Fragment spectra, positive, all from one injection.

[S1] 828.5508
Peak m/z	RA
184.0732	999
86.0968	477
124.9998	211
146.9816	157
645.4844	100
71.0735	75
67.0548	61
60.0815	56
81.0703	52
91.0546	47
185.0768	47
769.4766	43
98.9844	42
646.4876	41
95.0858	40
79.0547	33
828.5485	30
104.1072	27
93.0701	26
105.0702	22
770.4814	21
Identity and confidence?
Ion formula probably C46H80NNaO8P+. Likely class: Glycerophospholipids. tR 224 s.
Annotated peaks: 828.5485: precursor; 769.4766: C43H71NaO8P+ (C3H9N lost); 146.9816: C2H5NaO4P+; 91.0546: C7H7+; 86.0968: C5H12N+; 81.0703: C6H9+; 67.0548: C5H7+; 60.0815: C3H10N+

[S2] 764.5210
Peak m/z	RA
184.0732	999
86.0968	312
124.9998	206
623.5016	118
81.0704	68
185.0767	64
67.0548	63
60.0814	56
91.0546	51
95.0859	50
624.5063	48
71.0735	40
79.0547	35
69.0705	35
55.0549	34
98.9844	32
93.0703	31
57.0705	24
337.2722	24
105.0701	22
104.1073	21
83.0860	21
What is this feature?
Ion formula probably C43H75NO8P+. Likely class: Glycerophospholipids. tR 225 s.
Annotated peaks: 184.0732: C5H15NO4P+; 124.9998: C2H6O4P+; 95.0859: C7H11+; 91.0546: C7H7+; 86.0968: C5H12N+; 81.0704: C6H9+; 67.0548: C5H7+; 60.0814: C3H10N+

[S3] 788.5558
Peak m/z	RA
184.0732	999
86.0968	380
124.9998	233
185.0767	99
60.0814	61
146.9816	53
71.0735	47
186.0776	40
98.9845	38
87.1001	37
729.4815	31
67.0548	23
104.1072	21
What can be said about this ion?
Ion formula probably C44H80NNaO7P+. Likely class: Glycerophospholipids. tR 239 s.
Annotated peaks: 146.9816: C2H5NaO4P+; 86.0968: C5H12N+; 60.0814: C3H10N+

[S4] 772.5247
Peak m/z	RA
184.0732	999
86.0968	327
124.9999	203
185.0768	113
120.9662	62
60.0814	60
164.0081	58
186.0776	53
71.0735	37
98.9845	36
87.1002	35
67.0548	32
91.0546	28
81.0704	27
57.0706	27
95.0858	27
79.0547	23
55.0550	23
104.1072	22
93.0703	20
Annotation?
By mass alone: 86.0968 C5H12N+, 60.0814 C3H10N+. tR 240 s.

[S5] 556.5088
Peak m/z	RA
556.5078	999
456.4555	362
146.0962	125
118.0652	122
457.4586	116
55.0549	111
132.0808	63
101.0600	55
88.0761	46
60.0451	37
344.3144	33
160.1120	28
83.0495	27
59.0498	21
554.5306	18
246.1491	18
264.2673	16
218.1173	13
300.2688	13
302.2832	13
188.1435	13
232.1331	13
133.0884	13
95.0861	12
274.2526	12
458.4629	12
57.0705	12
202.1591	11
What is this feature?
Candidate ion formulas, none certain: C37H66NO2+ (80% of fragment height). Under C37H66NO2+: peaks explained: 456.4555 C32H58N+, 246.1491 C15H20NO2+, 160.1120 C11H14N+, 146.0962 C10H12N+, 132.0808 C9H10N+, 118.0652 C8H8N+, 101.0600 C5H9O2+, 88.0761 C4H10NO+, 83.0495 C5H7O+, 60.0451 C2H6NO+, 59.0498 C3H7O+, 55.0549 C4H7+. tR 244 s.

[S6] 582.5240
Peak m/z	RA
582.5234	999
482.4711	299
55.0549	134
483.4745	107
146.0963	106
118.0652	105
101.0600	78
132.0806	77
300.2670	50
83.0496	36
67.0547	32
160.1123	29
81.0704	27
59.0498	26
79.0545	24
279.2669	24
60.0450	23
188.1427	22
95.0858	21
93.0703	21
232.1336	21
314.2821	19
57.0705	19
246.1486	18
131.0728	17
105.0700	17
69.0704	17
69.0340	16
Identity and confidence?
By mass alone: 160.1123 C11H14N+, 146.0963 C10H12N+, 132.0806 C9H10N+, 118.0652 C8H8N+, 105.0700 C8H9+, 101.0600 C5H9O2+, 95.0858 C7H11+, 93.0703 C7H9+, 83.0496 C5H7O+, 81.0704 C6H9+, 79.0545 C6H7+, 69.0704 C5H9+, 69.0340 C4H5O+, 67.0547 C5H7+, 60.0450 C2H6NO+, 59.0498 C3H7O+, 57.0705 C4H9+, 55.0549 C4H7+. tR 245 s.

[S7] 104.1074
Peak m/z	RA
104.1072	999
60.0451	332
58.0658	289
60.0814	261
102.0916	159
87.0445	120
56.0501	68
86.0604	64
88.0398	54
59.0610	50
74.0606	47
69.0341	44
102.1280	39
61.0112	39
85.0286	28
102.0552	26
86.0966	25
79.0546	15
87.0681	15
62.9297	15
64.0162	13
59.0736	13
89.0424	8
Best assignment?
Ion formula probably C5H14NO+. Possibly formed in the source. tR 251 s.
Annotated peaks: 104.1072: precursor; 86.0966: C5H12N+ (H2O lost); 74.0606: C3H8NO+ (C2H6 lost); 60.0814: C3H10N+ (C2H4O lost); 60.0451: C2H6NO+ (C3H8 lost); 58.0658: C3H8N+ (C2H6O lost); 56.0501: C3H6N+ (C2H8O lost)

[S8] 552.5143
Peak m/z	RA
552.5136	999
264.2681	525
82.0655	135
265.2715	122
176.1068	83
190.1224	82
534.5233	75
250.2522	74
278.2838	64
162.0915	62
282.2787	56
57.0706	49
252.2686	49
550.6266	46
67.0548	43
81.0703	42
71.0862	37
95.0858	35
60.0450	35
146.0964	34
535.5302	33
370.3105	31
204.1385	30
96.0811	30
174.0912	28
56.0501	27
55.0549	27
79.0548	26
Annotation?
Candidate ion formulas, none certain: C38H66NO+ (81% of fragment height). Top candidate: [M+H]+ of C38H65NO. Under C38H66NO+: peaks explained: 370.3105 C25H40NO+, 282.2787 C18H36NO+, 278.2838 C19H36N+, 264.2681 C18H34N+, 252.2686 C17H34N+, 250.2522 C17H32N+, 204.1385 C13H18NO+, 190.1224 C12H16NO+, 176.1068 C11H14NO+, 174.0912 C11H12NO+, 162.0915 C10H12NO+, 146.0964 C10H12N+, 96.0811 C6H10N+, 95.0858 C7H11+, 82.0655 C5H8N+, 81.0703 C6H9+, 79.0548 C6H7+, 71.0862 C5H11+, 67.0548 C5H7+, 60.0450 C2H6NO+, 57.0706 C4H9+, 56.0501 C3H6N+, 55.0549 C4H7+. tR 251 s.

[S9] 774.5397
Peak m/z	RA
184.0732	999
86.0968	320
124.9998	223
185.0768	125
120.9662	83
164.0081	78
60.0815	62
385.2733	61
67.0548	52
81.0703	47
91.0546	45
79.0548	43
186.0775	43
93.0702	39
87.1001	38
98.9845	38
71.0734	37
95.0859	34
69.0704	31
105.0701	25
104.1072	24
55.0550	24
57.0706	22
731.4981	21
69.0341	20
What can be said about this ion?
Ion formula probably C45H77NO7P+. This scan alone may not settle the call. tR 251 s.
Annotated peaks: 184.0732: C5H15NO4P+; 124.9998: C2H6O4P+; 91.0546: C7H7+; 86.0968: C5H12N+; 81.0703: C6H9+; 79.0548: C6H7+; 67.0548: C5H7+; 60.0815: C3H10N+

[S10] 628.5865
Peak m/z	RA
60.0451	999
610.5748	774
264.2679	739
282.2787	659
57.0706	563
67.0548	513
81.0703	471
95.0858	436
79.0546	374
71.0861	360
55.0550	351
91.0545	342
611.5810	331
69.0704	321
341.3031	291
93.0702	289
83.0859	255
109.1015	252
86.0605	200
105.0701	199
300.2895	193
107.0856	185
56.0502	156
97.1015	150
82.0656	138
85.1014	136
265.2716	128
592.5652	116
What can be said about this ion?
A weak lead: Cer 38:0;O4, C38H77NO5, [M+H]+. tR 254 s.
Annotated peaks: 592.5652: C38H74NO3+ (2 H2O lost); 300.2895: C18H38NO2+; 282.2787: C18H36NO+; 264.2679: C18H34N+; 109.1015: C8H13+; 107.0856: C8H11+; 105.0701: C8H9+; 97.1015: C7H13+; 95.0858: C7H11+; 93.0702: C7H9+; 91.0545: C7H7+; 86.0605: C4H8NO+; 85.1014: C6H13+; 83.0859: C6H11+; 82.0656: C5H8N+; 81.0703: C6H9+; 79.0546: C6H7+; 71.0861: C5H11+; 69.0704: C5H9+; 67.0548: C5H7+; 60.0451: C2H6NO+; 57.0706: C4H9+; 56.0502: C3H6N+; 55.0550: C4H7+

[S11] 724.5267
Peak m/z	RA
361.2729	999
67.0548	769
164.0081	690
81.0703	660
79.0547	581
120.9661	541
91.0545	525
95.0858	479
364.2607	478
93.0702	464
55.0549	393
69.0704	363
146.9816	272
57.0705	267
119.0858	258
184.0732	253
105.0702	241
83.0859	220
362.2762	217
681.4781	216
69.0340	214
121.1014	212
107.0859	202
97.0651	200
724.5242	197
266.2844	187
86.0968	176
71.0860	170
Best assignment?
The ion is C41H75NO7P+. Likely class: Glycerophospholipids. This scan alone may not settle the call. tR 255 s.
Annotated peaks: 724.5242: precursor; 364.2607: C18H39NO4P+; 361.2729: C23H37O3+; 266.2844: C18H36N+; 184.0732: C5H15NO4P+; 121.1014: C9H13+; 119.0858: C9H11+; 107.0859: C8H11+; 105.0702: C8H9+; 97.0651: C6H9O+; 95.0858: C7H11+; 93.0702: C7H9+; 91.0545: C7H7+; 86.0968: C5H12N+; 83.0859: C6H11+; 81.0703: C6H9+; 79.0547: C6H7+; 71.0860: C5H11+; 69.0704: C5H9+; 69.0340: C4H5O+; 67.0548: C5H7+; 57.0705: C4H9+; 55.0549: C4H7+

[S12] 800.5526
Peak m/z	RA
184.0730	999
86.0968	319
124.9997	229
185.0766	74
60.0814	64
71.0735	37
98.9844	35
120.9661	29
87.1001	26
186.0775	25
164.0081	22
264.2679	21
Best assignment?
Ion formula probably C45H80NNaO7P+. This ion alone may not settle the call. tR 255 s.
Annotated peaks: 86.0968: C5H12N+; 60.0814: C3H10N+

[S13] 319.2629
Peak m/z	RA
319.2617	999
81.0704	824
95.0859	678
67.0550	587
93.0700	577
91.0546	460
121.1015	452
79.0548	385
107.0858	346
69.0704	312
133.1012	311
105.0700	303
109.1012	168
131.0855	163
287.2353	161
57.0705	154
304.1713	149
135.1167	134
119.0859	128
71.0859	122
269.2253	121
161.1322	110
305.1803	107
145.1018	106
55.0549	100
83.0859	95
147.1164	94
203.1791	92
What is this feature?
Candidate ion formulas, none certain: C21H35O2+ (90% of fragment height). Top candidate: [M+H]+ of C21H34O2. Under C21H35O2+: fragments: 203.1791 C15H23+, 161.1322 C12H17+, 147.1164 C11H15+, 145.1018 C11H13+, 135.1167 C10H15+, 133.1012 C10H13+, 131.0855 C10H11+, 121.1015 C9H13+, 119.0859 C9H11+, 109.1012 C8H13+, 107.0858 C8H11+, 105.0700 C8H9+, 95.0859 C7H11+, 93.0700 C7H9+, 91.0546 C7H7+, 83.0859 C6H11+, 81.0704 C6H9+, 79.0548 C6H7+, 71.0859 C5H11+, 69.0704 C5H9+, 67.0550 C5H7+, 57.0705 C4H9+, 55.0549 C4H7+. tR 256 s.

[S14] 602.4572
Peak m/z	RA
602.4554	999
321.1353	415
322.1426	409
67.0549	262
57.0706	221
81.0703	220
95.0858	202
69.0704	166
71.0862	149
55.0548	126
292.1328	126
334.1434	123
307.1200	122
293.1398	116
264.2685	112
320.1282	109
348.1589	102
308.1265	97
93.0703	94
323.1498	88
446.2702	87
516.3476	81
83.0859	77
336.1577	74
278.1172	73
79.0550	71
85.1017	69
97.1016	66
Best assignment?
By mass alone: 97.1016 C7H13+, 95.0858 C7H11+, 93.0703 C7H9+, 85.1017 C6H13+, 83.0859 C6H11+, 81.0703 C6H9+, 79.0550 C6H7+, 71.0862 C5H11+, 69.0704 C5H9+, 67.0549 C5H7+, 57.0706 C4H9+, 55.0548 C4H7+. tR 256 s.

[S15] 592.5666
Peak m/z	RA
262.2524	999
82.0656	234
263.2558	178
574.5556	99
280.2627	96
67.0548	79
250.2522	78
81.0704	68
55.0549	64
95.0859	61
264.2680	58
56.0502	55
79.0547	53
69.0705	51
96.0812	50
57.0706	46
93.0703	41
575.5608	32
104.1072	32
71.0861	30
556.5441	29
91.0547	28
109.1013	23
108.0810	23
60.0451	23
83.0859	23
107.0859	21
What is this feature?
A weak lead: Cer 38:2;O2, C38H73NO3, [M+H]+. tR 262 s.
Annotated peaks: 574.5556: C38H72NO2+ (H2O lost); 280.2627: C18H34NO+; 264.2680: C18H34N+; 262.2524: C18H32N+; 250.2522: C17H32N+; 96.0812: C6H10N+; 95.0859: C7H11+; 93.0703: C7H9+; 82.0656: C5H8N+; 81.0704: C6H9+; 79.0547: C6H7+; 69.0705: C5H9+; 67.0548: C5H7+; 57.0706: C4H9+; 56.0502: C3H6N+; 55.0549: C4H7+

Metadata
Source: Mus musculus
Instrument: Q Exactive Plus
Intestine segment position: C
Time: 10 days of treatment
Treatment: carnitine
Health: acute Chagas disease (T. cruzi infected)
Material: large intestine tissue
Data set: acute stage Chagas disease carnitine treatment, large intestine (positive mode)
